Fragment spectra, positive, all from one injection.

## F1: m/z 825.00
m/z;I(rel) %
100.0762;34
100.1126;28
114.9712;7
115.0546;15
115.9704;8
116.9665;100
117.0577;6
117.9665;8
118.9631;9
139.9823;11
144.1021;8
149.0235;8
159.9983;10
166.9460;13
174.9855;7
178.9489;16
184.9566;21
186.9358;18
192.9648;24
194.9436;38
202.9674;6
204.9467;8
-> By mass alone: 144.1021 C7H14NO2+, 115.0546 C9H7+, 100.1126 C6H14N+, 100.0762 C5H10NO+. Eluted at 2.0 min.

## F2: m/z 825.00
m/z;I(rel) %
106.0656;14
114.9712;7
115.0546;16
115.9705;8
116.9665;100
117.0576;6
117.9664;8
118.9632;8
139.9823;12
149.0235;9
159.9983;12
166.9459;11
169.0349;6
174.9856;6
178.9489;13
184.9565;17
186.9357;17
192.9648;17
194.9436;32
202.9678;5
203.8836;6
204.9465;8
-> By mass alone: 115.0546 C9H7+, 106.0656 C7H8N+. Eluted at 2.6 min.

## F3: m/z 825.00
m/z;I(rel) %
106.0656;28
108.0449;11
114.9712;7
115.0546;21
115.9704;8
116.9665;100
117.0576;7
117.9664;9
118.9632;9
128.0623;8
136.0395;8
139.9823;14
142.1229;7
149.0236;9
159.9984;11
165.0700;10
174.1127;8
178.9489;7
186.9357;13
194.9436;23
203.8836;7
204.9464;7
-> By mass alone: 174.1127 C8H16NO3+, 142.1229 C8H16NO+, 115.0546 C9H7+, 108.0449 C6H6NO+, 106.0656 C7H8N+. Eluted at 3.2 min.

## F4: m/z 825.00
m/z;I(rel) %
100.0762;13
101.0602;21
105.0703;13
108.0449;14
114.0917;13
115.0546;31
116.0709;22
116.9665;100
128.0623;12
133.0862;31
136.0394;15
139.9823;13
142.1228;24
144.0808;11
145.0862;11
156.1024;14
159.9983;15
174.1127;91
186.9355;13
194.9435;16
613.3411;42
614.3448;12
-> By mass alone: 174.1127 C8H16NO3+, 156.1024 C8H14NO2+, 145.0862 C7H13O3+, 144.0808 C10H10N+, 142.1228 C8H16NO+, 133.0862 C6H13O3+, 116.0709 C5H10NO2+, 115.0546 C9H7+, 114.0917 C6H12NO+, 108.0449 C6H6NO+, 105.0703 C8H9+, 101.0602 C5H9O2+, 100.0762 C5H10NO+. Often a marker: 133.0862 (polyethylene glycol unit); isomers are possible. Eluted at 4.2 min.

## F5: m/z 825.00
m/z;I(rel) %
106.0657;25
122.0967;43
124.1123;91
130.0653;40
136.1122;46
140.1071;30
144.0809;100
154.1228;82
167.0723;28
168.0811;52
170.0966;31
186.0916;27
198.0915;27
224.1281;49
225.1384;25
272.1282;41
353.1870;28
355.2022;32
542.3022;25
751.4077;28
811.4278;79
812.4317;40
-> By mass alone: 170.0966 C12H12N+, 154.1228 C9H16NO+, 144.0809 C10H10N+, 140.1071 C8H14NO+, 136.1122 C9H14N+, 130.0653 C9H8N+, 124.1123 C8H14N+, 122.0967 C8H12N+, 106.0657 C7H8N+. Often a marker: 130.0653 (indole methylene); isomers are possible. Eluted at 5.2 min.

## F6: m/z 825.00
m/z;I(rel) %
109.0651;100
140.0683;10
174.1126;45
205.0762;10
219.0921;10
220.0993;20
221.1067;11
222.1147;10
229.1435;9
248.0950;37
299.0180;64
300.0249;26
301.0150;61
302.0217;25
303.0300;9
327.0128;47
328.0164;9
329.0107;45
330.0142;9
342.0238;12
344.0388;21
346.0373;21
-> By mass alone: 174.1126 C8H16NO3+, 109.0651 C7H9O+. Eluted at 6.3 min.

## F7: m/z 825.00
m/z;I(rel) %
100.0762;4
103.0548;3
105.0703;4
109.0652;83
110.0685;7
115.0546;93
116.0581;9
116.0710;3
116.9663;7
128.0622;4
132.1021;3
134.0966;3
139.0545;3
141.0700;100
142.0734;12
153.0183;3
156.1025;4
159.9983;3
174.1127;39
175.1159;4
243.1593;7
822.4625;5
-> By mass alone: 174.1127 C8H16NO3+, 141.0700 C11H9+, 115.0546 C9H7+, 109.0652 C7H9O+. Eluted at 6.8 min.

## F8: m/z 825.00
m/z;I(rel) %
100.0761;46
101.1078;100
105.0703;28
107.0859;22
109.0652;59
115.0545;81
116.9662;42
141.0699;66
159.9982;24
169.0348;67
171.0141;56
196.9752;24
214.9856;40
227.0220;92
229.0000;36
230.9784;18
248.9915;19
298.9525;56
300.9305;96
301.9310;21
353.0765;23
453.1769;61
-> By mass alone: 141.0699 C11H9+, 115.0545 C9H7+, 109.0652 C7H9O+, 107.0859 C8H11+, 105.0703 C8H9+, 101.1078 C5H13N2+, 100.0761 C5H10NO+. Eluted at 7.4 min.

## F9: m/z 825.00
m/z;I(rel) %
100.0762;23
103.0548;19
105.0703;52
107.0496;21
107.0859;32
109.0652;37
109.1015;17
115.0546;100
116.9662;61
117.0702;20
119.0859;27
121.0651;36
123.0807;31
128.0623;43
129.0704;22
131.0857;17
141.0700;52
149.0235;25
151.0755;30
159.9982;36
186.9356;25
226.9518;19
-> By mass alone: 141.0700 C11H9+, 131.0857 C10H11+, 129.0704 C10H9+, 123.0807 C8H11O+, 121.0651 C8H9O+, 119.0859 C9H11+, 117.0702 C9H9+, 115.0546 C9H7+, 109.1015 C8H13+, 109.0652 C7H9O+, 107.0859 C8H11+, 107.0496 C7H7O+, 105.0703 C8H9+, 103.0548 C8H7+, 100.0762 C5H10NO+. Eluted at 8.4 min.

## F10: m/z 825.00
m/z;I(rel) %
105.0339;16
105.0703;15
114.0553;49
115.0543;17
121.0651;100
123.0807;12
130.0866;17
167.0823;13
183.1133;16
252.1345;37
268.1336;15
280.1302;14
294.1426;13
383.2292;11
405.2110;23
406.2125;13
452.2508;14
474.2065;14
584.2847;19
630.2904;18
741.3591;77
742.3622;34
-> By mass alone: 167.0823 C8H11N2O2+, 130.0866 C6H12NO2+, 123.0807 C8H11O+, 121.0651 C8H9O+, 115.0543 C9H7+, 114.0553 C5H8NO2+, 105.0703 C8H9+. Eluted at 9.5 min.

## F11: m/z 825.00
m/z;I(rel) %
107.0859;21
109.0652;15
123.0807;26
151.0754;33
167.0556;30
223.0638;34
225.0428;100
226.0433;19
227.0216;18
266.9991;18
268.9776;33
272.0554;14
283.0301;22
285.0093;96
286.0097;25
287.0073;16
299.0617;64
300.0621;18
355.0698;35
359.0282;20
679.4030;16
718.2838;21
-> Reads as siloxane background ion. Eluted at 11.1 min.

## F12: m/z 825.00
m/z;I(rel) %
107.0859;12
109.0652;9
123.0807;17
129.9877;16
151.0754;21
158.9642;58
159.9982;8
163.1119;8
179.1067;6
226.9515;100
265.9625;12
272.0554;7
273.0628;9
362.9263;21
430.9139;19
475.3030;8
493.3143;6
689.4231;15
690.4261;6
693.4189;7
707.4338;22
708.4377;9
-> By mass alone: 163.1119 C11H15O+, 123.0807 C8H11O+, 109.0652 C7H9O+, 107.0859 C8H11+. Eluted at 12.0 min.

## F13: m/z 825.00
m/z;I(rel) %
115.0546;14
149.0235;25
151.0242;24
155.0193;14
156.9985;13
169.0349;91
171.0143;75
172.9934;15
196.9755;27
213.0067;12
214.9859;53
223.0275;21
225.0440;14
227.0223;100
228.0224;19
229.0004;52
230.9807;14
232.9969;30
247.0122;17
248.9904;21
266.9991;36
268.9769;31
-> By mass alone: 115.0546 C9H7+. Eluted at 14.2 min.

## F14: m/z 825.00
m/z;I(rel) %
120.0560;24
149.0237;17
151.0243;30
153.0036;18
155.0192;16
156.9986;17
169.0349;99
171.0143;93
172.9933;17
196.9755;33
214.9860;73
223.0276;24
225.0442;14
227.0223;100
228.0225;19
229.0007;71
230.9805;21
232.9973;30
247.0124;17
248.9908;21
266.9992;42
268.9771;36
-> By mass alone: 120.0560 C6H6N3+. Eluted at 14.8 min.

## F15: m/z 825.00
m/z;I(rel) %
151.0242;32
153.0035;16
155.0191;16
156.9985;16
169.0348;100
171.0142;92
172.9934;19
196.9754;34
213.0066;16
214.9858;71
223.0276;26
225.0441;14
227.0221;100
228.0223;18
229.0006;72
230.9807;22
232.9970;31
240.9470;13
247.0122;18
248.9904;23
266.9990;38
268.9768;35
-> No annotation. Eluted at 15.7 min.

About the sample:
Instrument: Q Exactive HF
Preparation in this study: Natural product mixture at 5 ug/mL; Q Exactive HF; acquisition modes DDA, DIA (SWATH-like) and AIF.
Run type: standard
Material: mixture of natural product standards
Method: all-ion fragmentation (AIF), Q Exactive HF
Dose: 5 ug/mL
Dataset: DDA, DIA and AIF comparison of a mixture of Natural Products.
